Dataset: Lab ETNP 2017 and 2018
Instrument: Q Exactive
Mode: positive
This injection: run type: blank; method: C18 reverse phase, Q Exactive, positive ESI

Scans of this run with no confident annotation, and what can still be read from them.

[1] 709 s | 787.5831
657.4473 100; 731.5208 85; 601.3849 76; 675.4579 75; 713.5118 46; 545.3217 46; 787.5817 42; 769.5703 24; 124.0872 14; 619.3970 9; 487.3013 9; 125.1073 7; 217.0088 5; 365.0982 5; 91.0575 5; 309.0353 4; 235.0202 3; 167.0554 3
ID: Ion formula probably C46H84KO7+. Another ion of the same compound would help confirm this. Estimated probability 0.52.
Peak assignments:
  787.5817 = C46H84KO7+ precursor
  731.5208 = C42H76KO7+ loss of C4H8
  713.5118 = C42H74KO6+ loss of C4H10O
  675.4579 = C38H68KO7+ loss of C8H16
  657.4473 = C38H66KO6+ loss of C8H18O
  619.3970 = C34H60KO7+ loss of C12H24
  601.3849 = C34H58KO6+ loss of C12H26O

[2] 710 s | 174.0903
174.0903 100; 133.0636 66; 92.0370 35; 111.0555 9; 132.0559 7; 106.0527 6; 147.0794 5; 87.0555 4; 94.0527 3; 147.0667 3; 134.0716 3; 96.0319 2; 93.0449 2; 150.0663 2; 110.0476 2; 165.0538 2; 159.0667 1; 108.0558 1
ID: Fragments with one fitting formula: 132.0559 C7H6N3+.

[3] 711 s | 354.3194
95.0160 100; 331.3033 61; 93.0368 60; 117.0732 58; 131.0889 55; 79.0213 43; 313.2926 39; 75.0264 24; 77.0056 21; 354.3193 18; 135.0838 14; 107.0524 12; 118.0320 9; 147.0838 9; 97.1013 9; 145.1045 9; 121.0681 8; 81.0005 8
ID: Fragments with one fitting formula: 97.1013 C7H13+.
